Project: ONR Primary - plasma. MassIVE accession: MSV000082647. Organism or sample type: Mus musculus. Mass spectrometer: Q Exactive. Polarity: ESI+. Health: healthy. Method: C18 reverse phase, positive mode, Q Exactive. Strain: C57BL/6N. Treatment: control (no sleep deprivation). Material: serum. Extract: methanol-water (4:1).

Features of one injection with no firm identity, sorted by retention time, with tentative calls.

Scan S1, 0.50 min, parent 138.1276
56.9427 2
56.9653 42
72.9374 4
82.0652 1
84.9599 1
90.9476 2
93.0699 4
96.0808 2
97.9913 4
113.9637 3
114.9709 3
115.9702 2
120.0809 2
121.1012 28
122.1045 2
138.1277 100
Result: The ion is C9H16N+.

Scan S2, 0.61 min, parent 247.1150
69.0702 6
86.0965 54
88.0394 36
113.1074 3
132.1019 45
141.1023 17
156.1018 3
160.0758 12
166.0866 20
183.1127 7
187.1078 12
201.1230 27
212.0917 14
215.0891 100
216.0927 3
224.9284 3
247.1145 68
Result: Precursor loses CH4O to 215.0891. Small ions: 166.0866 C9H12NO2+, 141.1023 C7H13N2O+, 88.0394 C3H6NO2+, 86.0965 C5H12N+, 69.0702 C5H9+. Commonly read as 86.0965 (leucine or isoleucine immonium), though other structures fit.

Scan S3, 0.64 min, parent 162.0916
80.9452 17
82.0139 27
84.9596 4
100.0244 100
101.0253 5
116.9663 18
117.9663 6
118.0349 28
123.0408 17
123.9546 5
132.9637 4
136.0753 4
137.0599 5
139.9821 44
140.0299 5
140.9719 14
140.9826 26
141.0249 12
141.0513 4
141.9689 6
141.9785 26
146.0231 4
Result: Tentative composition C10H12NO+. This scan alone may not settle the call. Some main peaks are unassigned, so the spectrum may be mixed.
